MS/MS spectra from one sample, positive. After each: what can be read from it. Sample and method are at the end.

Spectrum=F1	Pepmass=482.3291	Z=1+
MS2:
75.0265 [999] C3H7S+
79.0546 [37]
92.0528 [242] C3H10NS+
98.0602 [38]
107.0854 [51] C8H11+
126.0219 [45] C2H8NO3S+
145.1010 [37]
159.0484 [39]
159.1176 [77] C12H15+
174.0946 [64] C8H16NOS+
199.1478 [50] C15H19+
213.1626 [57]
243.1759 [43]
319.2440 [68] C21H35S+
337.2508 [159]
428.2984 [224] C27H42NOS+ (loss of 3 H2O)
445.6877 [46]
446.3102 [267] C27H44NO2S+ (loss of 2 H2O)
END
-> Tentatively CSCCNC(=O)CCC(C)C1CCC2C3C(O)C(O)C4CC(O)CCC4(C)C3CCC12C (C27H47NO4S, [M+H]+). Class: Steroids and steroid derivatives. RT 4.6 min.
Possible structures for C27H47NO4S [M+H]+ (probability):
0.56 CSCCNC(=O)CCC(C)C1CCC2C3C(O)C(O)C4CC(O)CCC4(C)C3CCC12C
0.17 CSCCNC(=O)CCC(C)C1CCC2C3C(O)CC4CC(O)CCC4(C)C3CC(O)C12C
0.27 not listed

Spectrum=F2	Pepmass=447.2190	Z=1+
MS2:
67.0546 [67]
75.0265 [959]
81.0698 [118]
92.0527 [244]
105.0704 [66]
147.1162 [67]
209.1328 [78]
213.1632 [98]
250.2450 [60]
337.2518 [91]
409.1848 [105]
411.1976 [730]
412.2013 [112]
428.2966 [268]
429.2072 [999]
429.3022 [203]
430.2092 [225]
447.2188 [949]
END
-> Mass differences fit 2 H2O to 411.1976. By mass alone: 147.1162 C11H15+, 105.0704 C8H9+, 81.0698 C6H9+, 67.0546 C5H7+. RT 5.1 min.

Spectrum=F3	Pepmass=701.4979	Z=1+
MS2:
50.9394 [24]
85.0648 [59] C5H9O+
95.0853 [44] C7H11+
107.0860 [32]
119.0847 [35]
147.1165 [76] C11H15+
173.1324 [41] C13H17+
187.1492 [42]
253.1952 [37]
255.2115 [125] C19H27+
297.2213 [308] C21H29O+
315.2313 [848] C21H31O2+
316.2356 [47]
333.2417 [999] C21H33O3+
334.2451 [46]
351.2527 [46] C21H35O4+
END
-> Ion formula probably C42H69O8+. Class: Steroids and steroid derivatives. RT 5.1 min.

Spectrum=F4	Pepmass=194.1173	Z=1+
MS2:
57.0702 [7]
58.0655 [185] C3H8N+
70.9419 [17]
71.9521 [154]
95.0854 [9]
107.0488 [33] C7H7O+ (loss of C4H9NO)
111.9682 [88]
112.9666 [23]
112.9783 [65]
129.9786 [46]
130.9658 [7]
130.9889 [67]
133.1011 [32] C10H13+ (loss of CH3NO2)
135.0439 [636] C8H7O2+ (loss of C3H9N)
135.1172 [31] C10H15+ (loss of CHNO2)
136.0474 [25]
147.1157 [7]
194.1173 [999] C11H16NO2+ (precursor)
END
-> Ion C11H16NO2+, likely [M]+ of C11H16NO2; structure open. RT 4.7 min.
Possible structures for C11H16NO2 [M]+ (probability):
0.48 (4-carboxyphenyl)methyl-trimethylazanium, C[N+](C)(C)Cc1ccc(C(=O)O)cc1
0.03 (3-carboxyphenyl)methyl-trimethylazanium, C[N+](C)(C)Cc1cccc(C(=O)O)c1
0.49 not listed

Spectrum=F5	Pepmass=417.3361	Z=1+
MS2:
81.0700 [502] C6H9+
93.0703 [187] C7H9+
95.0855 [230] C7H11+
105.0697 [171] C8H9+
107.0855 [515] C8H11+
109.1013 [499] C8H13+
119.0856 [445] C9H11+
133.1013 [238] C10H13+
145.1011 [228] C11H13+
147.1168 [240] C11H15+
159.1168 [447] C12H15+
161.1325 [442] C12H17+
167.0701 [196] C9H11O3+
273.2206 [247] C19H29O+
287.2351 [207]
381.3132 [917]
399.3250 [780] C27H43O2+ (loss of H2O)
417.3344 [999] C27H45O3+ (precursor)
END
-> The ion is C27H45O3+. Class: Steroids and steroid derivatives. RT 4.5 min.
Possible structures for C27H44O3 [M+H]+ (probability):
0.41 Secalciferol, C=C1CCC(O)CC1=CC=C1CCCC2(C)C1CCC2C(C)CCC(O)C(C)(C)O
0.07 CC(CO)CCCC(C)C1CC(=O)C2=C3CCC4CC(O)CCC4(C)C3CCC21C
0.06 CC1=C(CCC(C)CO)OC2CC3C4CCC5CC(O)CCC5(C)C4CCC3(C)C12
0.46 not listed

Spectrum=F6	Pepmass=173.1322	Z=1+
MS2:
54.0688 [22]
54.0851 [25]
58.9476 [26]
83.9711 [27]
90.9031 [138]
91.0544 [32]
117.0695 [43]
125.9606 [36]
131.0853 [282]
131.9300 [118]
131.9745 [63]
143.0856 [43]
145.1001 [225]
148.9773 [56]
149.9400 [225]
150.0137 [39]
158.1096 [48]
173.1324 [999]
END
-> The ion is C13H17+. This scan alone may not settle the call. RT 4.5 min.

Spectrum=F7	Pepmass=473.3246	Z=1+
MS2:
95.0855 [57] C7H11+
107.0853 [95] C8H11+
119.0856 [81] C9H11+
135.1168 [74] C10H15+
145.1017 [60] C11H13+
149.0956 [319] C10H13O+
149.1322 [73] C11H17+
157.1003 [50] C12H13+
173.1327 [162] C13H17+
185.1323 [226] C14H17+
187.1477 [169] C14H19+
191.1425 [65] C13H19O+
217.1589 [62] C15H21O+
233.1550 [65]
409.2257 [108]
427.2366 [623]
427.3188 [82] C28H43O3+ (loss of CH2O2)
473.3238 [999] C29H45O5+ (precursor)
END
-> Ion C29H45O5+, likely [M+H]+ of C29H44O5; structure open. This scan alone may not settle the call. RT 4.9 min.

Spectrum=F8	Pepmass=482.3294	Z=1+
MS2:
75.0265 [999] C3H7S+
90.9768 [35]
92.0528 [232] C3H10NS+
95.0856 [30]
159.1165 [36]
174.0950 [99] C8H16NOS+
199.1479 [39]
209.1324 [98] C16H17+
213.1633 [79] C16H21+
227.1427 [88] C16H19O+
227.1795 [71] C17H23+
319.2416 [136] C24H31+
337.2524 [231] C24H33O+
338.2557 [36]
380.2931 [44] C26H38NO+
428.2973 [454] C27H42NOS+ (loss of 3 H2O)
429.3003 [87]
446.3069 [43] C27H44NO2S+ (loss of 2 H2O)
END
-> Tentatively CSCCNC(=O)CCC(C)C1CCC2C3C(O)CC4CC(O)CCC4(C)C3CC(O)C12C (C27H47NO4S, [M+H]+). Class: Steroids and steroid derivatives. RT 5.1 min.
Possible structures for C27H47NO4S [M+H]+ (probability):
0.52 CSCCNC(=O)CCC(C)C1CCC2C3C(O)CC4CC(O)CCC4(C)C3CC(O)C12C
0.23 CSCCNC(=O)CCC(C)C1CCC2C3C(O)C(O)C4CC(O)CCC4(C)C3CCC12C
0.25 not listed

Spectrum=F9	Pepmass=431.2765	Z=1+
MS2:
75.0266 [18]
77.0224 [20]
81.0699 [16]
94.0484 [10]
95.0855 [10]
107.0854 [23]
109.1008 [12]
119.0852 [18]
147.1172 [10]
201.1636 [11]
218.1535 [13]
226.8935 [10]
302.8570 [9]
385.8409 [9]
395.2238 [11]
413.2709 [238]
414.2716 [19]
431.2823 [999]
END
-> By mass alone: 119.0852 C9H11+, 107.0854 C8H11+, 81.0699 C6H9+. RT 5.1 min.

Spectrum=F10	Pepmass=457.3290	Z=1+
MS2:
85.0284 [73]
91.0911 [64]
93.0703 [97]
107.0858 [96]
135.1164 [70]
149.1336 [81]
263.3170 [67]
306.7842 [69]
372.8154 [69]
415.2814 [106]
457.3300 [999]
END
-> Ion formula probably C29H45O4+. This scan alone may not settle the call. RT 5.2 min.

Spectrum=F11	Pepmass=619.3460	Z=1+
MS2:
148.0731 [263] C7H11NNaO+
184.0732 [39]
190.0840 [13]
202.0837 [908] C10H13NNaO2+
203.0871 [58]
283.1768 [13]
315.1672 [999]
316.1708 [108]
327.1675 [205]
328.1700 [21]
619.3426 [22] C33H48N4NaO6+ (precursor)
END
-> [M+Na]+ of C33H48N4O6, probably Stercobilinogen, CCC1C(=O)NC(Cc2[nH]c(Cc3[nH]c(CC4NC(=O)C(C)C4CC)c(C)c3CCC(=O)O)c(CCC(=O)O)c2C)C1C. RT 5.2 min.
Possible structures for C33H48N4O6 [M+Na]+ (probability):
0.77 Stercobilinogen, CCC1C(=O)NC(Cc2[nH]c(Cc3[nH]c(CC4NC(=O)C(C)C4CC)c(C)c3CCC(=O)O)c(CCC(=O)O)c2C)C1C
0.23 not listed

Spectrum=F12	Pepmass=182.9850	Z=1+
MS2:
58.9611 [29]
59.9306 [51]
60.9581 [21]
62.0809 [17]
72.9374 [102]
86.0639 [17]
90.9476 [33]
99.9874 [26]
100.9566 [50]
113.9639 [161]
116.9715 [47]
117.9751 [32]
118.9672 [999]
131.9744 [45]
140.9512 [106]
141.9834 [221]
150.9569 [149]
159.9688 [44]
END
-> Likely inorganic or metal-containing ion. RT 4.9 min.

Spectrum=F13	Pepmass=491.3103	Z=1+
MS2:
59.0440 [76]
62.0688 [81]
78.8749 [74]
84.0809 [999] C5H10N+
88.0344 [73]
130.0863 [209] C6H12NO2+
166.1595 [119] C11H20N+
176.0386 [85]
183.1854 [166] C11H23N2+
255.1696 [154] C13H23N2O3+
400.3046 [86]
466.3155 [117]
473.2978 [603]
END
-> Ion formula probably C27H43N2O6+. This scan alone may not settle the call. RT 4.7 min.

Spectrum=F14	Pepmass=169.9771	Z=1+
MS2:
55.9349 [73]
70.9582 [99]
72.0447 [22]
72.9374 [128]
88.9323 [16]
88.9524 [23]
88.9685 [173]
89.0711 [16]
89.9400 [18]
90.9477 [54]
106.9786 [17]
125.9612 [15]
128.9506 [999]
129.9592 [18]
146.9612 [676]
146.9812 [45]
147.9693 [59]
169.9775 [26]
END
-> Likely inorganic or metal-containing ion. RT 4.8 min.

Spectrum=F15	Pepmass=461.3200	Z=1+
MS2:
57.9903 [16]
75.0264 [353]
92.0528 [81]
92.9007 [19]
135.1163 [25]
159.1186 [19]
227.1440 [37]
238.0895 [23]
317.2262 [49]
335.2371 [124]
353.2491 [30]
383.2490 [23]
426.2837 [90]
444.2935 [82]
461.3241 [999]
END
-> Tentative formulas, best first: C27H45N2O2S+, score 0.19. Mass differences fit NH3 to 444.2935, H2O + NH3 to 426.2837. By mass alone: 135.1163 C10H15+. RT 4.8 min.

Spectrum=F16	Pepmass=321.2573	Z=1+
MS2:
81.0699 [90] C6H9+
95.0853 [52] C7H11+
105.0697 [78] C8H9+
110.8522 [26]
121.1013 [34] C9H13+
131.0849 [39] C10H11+
145.1015 [51] C11H13+
149.1330 [26] C11H17+
159.1171 [127] C12H15+
173.1328 [25] C13H17+
197.1315 [39] C15H17+
211.1478 [108] C16H19+
213.1643 [41] C16H21+
225.1636 [52] C17H21+ (loss of C7H12)
237.1648 [28]
239.1799 [29] C18H23+ (loss of C6H10)
265.1945 [43] C20H25+ (loss of C4H8)
321.2574 [999] C24H33+ (precursor)
END
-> Ion formula probably C24H33+. RT 5.2 min.
Possible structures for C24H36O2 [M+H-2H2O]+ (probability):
0.30 CC12CCC(O)CC1=CC(O)C1C2CCC2(C)C(C3=CCCC3)CCC12
0.07 CC#CC(C)(O)C1CCC2C3CC=C4CC(O)CCC4(C)C3CCC21C
0.07 CC12CCC(C3=CCCC3)CC1=CC(O)C1C2CCC2(C)C(O)CCC12
0.04 C=CCC1(O)CC2C3CC=C4CC(O)CCC4(C)C3CCC2(C)C1=CC
0.52 not listed

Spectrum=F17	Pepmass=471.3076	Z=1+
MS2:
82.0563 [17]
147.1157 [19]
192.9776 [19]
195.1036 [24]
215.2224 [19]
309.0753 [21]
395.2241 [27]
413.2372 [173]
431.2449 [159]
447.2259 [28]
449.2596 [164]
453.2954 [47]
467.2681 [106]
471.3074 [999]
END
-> Ion formula probably C27H44NaO5+. This scan alone may not settle the call. RT 5.2 min.

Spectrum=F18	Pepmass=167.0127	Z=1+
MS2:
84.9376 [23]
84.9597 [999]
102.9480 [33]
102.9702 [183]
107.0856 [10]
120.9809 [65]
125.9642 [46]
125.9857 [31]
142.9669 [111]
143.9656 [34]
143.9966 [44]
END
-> Likely inorganic or metal-containing ion. RT 4.7 min.

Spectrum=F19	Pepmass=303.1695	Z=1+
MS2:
95.0857 [100] C7H11+
136.1116 [67] C9H14N+
148.0761 [102] C9H10NO+
166.0867 [99] C9H12NO2+
243.1485 [850] C15H19N2O+ (loss of C2H4O2)
259.8492 [59]
303.1694 [999] C17H23N2O3+ (precursor)
END
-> Tentatively CCC1=C(C)C(=O)NC1=Cc1[nH]c(C)c(CCC(=O)O)c1C or a related isomer (C17H22N2O3, [M+H]+). Class: Tetrapyrroles and derivatives. RT 4.6 min.
Possible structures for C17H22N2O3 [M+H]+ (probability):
0.29 CCC1=C(C)C(=O)NC1=Cc1[nH]c(C)c(CCC(=O)O)c1C
0.05 CCC1=C(CC)C(=Cc2[nH]cc(CCC(=O)O)c2C)NC1=O
0.04 CCC1=C(C)C(=O)NC1=Cc1cc(C)c(CCCC(=O)O)[nH]1
0.62 not listed

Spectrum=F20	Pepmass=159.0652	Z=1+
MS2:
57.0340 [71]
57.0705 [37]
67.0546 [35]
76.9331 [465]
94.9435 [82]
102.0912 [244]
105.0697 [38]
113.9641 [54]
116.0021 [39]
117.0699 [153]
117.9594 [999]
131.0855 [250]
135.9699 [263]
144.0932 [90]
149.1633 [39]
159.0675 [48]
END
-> Likely inorganic or metal-containing ion. This scan alone may not settle the call. RT 5.0 min.

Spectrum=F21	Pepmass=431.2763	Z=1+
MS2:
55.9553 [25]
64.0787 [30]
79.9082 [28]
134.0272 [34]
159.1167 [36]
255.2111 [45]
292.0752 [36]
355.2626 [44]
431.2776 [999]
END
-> Ion formula probably C24H40NaO5+. RT 4.7 min.

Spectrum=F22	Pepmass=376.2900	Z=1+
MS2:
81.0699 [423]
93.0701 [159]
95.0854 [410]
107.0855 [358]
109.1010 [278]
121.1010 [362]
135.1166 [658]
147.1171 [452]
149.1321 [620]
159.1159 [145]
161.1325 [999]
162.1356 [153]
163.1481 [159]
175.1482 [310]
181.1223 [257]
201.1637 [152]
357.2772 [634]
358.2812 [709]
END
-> By mass alone: 163.1481 C12H19+, 161.1325 C12H17+, 149.1321 C11H17+, 147.1171 C11H15+, 135.1166 C10H15+, 121.1010 C9H13+, 109.1010 C8H13+, 107.0855 C8H11+, 95.0854 C7H11+, 93.0701 C7H9+, 81.0699 C6H9+. RT 5.1 min.

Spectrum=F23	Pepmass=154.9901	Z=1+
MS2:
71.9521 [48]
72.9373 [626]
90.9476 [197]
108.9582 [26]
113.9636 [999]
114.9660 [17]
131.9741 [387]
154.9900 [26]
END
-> Likely inorganic or metal-containing ion. RT 4.8 min.

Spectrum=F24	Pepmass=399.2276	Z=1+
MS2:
83.0854 [27]
107.0491 [281] C7H7O+
108.0806 [183] C7H10N+
109.1008 [19]
126.0912 [78] C7H12NO+
150.0913 [210] C9H12NO+
166.0863 [21]
168.1018 [999] C9H14NO2+
169.1051 [30]
214.1223 [132] C14H16NO+
274.1434 [499] C16H20NO3+
275.1488 [44]
275.1755 [180] C16H23N2O2+
293.1854 [310] C16H25N2O3+
294.1898 [29]
357.2400 [334]
358.2443 [159]
399.2291 [97] C23H31N2O4+ (precursor)
END
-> Ion C23H31N2O4+, likely [M+H]+ of C23H30N2O4; structure open. This scan alone may not settle the call. RT 4.6 min.

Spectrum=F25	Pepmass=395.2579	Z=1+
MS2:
81.0700 [88] C6H9+
107.0852 [100] C8H11+
111.0077 [99] C5H3O3+
119.0856 [112] C9H11+
121.1009 [93] C9H13+
135.1172 [92] C10H15+
141.0546 [77] C7H9O3+
145.1015 [81] C11H13+
147.1167 [206] C11H15+
159.1161 [85] C12H15+
161.1322 [282] C12H17+
173.1319 [107] C13H17+
175.1476 [93] C13H19+
255.2102 [999] C19H27+
256.2143 [85]
355.2258 [84] C23H31O3+ (loss of C3H4)
387.2431 [66]
395.2572 [498] C26H35O3+ (precursor)
END
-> Ion formula probably C26H35O3+. Another ion of the same compound would help confirm this. RT 4.9 min.

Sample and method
Source: Rattus
Acquired on: Q Exactive
Preparation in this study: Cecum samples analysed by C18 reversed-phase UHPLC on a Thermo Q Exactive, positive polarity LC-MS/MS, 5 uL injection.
Material: cecum
Method: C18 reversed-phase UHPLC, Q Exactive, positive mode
Data set: SEED - Rat Cecum
